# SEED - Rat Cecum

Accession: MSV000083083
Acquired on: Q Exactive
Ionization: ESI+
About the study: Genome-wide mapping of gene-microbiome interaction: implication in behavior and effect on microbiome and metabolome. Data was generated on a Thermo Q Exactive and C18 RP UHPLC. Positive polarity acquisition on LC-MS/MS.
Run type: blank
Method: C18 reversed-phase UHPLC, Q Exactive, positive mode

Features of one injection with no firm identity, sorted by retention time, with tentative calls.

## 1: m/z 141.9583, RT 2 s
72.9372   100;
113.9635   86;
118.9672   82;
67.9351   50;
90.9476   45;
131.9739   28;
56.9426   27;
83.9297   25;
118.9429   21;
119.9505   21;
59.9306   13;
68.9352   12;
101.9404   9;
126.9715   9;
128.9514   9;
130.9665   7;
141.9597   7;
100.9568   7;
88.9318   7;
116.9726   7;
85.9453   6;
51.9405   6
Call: Reads as inorganic or metal-containing ion. Confidence 0.80.

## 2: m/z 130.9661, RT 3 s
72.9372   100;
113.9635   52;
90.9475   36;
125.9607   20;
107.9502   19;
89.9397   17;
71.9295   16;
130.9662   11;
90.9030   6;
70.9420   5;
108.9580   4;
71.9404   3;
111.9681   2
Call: Reads as inorganic or metal-containing ion. Confidence 0.80.

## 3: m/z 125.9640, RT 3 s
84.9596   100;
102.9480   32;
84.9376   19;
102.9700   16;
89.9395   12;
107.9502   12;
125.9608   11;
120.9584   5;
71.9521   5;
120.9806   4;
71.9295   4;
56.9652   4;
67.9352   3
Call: Reads as inorganic or metal-containing ion. Confidence 0.80.

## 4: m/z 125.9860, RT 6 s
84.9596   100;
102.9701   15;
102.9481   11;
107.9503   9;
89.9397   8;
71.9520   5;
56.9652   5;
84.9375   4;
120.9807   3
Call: Reads as inorganic or metal-containing ion. Confidence 0.80.

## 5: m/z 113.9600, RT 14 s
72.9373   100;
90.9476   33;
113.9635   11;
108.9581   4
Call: Reads as inorganic or metal-containing ion. Confidence 0.80.

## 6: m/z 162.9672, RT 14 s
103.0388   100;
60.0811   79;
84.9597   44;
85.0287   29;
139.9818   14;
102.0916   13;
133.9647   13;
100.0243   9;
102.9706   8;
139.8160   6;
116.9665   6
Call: Reads as inorganic or metal-containing ion. This scan alone may not settle the call. Confidence 0.78.

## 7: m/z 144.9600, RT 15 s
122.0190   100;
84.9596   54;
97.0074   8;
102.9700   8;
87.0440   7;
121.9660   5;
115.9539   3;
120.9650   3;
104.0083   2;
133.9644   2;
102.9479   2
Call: Reads as inorganic or metal-containing ion. Confidence 0.80.

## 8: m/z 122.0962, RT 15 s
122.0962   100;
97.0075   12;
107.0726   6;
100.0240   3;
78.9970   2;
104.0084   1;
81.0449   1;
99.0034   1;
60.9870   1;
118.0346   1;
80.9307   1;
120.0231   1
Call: Ion formula probably C8H12N+.

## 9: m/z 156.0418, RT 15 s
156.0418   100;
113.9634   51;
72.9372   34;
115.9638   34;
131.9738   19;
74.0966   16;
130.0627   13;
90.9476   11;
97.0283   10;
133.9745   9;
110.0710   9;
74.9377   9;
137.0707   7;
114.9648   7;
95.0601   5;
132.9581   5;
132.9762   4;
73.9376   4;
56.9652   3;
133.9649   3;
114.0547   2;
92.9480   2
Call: Reads as inorganic or metal-containing ion. This scan alone may not settle the call. Confidence 0.78.

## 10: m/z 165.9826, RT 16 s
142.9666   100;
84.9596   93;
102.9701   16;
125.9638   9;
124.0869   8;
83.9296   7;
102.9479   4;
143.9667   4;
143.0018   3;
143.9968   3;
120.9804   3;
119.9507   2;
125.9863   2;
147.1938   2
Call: Reads as inorganic or metal-containing ion. Confidence 0.80.

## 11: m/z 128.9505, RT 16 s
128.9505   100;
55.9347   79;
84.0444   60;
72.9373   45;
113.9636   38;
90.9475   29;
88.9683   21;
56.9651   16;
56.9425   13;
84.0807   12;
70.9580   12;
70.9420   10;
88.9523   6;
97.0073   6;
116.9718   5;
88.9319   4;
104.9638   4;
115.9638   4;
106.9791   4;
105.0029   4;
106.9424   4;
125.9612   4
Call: Reads as inorganic or metal-containing ion. Confidence 0.80.

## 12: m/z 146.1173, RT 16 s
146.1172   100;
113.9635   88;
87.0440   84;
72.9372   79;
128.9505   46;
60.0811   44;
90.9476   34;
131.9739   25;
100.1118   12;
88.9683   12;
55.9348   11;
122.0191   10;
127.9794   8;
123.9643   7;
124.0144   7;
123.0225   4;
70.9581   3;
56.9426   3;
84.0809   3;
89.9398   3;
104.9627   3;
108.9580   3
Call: Ion formula C7H16NO2+; adduct and structure open. Much of the strong signal is not assigned to this ion.

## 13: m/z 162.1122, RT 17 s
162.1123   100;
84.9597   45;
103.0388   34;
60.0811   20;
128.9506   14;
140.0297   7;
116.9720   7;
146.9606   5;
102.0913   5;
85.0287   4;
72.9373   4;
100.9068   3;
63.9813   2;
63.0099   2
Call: Ion formula C7H16NO3+; adduct and structure open.

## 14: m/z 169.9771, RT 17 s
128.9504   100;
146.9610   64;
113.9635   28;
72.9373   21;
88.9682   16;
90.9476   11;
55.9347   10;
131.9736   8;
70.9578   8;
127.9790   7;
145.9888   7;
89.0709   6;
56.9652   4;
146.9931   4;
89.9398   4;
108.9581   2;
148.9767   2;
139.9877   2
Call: Reads as inorganic or metal-containing ion. Confidence 0.80.

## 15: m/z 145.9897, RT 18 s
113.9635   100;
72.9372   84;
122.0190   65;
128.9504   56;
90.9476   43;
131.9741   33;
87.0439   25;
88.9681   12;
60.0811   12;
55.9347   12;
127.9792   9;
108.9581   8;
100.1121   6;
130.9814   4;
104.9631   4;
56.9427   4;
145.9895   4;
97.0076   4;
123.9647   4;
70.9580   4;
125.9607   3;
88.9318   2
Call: Reads as inorganic or metal-containing ion. Confidence 0.80.

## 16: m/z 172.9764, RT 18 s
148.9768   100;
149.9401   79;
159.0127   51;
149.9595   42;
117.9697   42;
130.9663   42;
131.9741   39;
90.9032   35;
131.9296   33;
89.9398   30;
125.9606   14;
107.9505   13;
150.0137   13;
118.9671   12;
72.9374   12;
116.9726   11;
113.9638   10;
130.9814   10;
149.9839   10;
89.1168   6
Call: Reads as inorganic or metal-containing ion. Confidence 0.80.

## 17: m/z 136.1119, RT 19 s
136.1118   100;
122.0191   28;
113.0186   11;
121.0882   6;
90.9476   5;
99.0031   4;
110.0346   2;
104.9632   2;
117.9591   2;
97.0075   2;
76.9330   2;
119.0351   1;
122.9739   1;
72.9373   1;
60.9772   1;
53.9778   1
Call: Ion formula C9H14N+; adduct and structure open.

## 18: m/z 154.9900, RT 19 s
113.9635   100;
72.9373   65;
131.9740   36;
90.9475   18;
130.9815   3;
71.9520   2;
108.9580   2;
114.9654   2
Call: Reads as inorganic or metal-containing ion. Confidence 0.80.

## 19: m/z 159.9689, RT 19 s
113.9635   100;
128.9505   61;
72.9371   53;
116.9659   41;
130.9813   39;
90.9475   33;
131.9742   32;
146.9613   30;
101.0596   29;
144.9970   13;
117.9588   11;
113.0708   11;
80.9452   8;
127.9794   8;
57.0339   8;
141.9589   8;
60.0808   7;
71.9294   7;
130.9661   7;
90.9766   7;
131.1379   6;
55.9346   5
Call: Reads as inorganic or metal-containing ion. Confidence 0.80.

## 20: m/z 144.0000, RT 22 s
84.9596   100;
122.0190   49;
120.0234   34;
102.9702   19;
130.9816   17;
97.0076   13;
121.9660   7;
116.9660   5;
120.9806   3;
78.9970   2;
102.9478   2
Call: Reads as inorganic or metal-containing ion. Confidence 0.80.

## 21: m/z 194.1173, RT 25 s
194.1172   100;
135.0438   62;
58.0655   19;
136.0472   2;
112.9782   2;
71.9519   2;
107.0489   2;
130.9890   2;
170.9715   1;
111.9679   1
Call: Tentatively (4-carboxyphenyl)methyl-trimethylazanium, C[N+](C)(C)Cc1ccc(C(=O)O)cc1 (C11H16NO2, [M]+). Confidence 0.58.
Structure candidates for C11H16NO2 [M]+, most likely first: (4-carboxyphenyl)methyl-trimethylazanium, C[N+](C)(C)Cc1ccc(C(=O)O)cc1 (0.58) | (3-carboxyphenyl)methyl-trimethylazanium, C[N+](C)(C)Cc1cccc(C(=O)O)c1 (0.06) | other (0.36)
Annotated peaks: 58.0655 C3H8N+ | 135.0438 C8H7O2+ loss of C3H9N | 194.1172 C11H16NO2+ precursor

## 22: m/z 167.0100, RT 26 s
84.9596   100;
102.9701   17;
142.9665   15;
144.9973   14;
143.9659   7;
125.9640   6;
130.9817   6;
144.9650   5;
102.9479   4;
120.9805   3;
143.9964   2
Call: Reads as inorganic or metal-containing ion. Confidence 0.80.
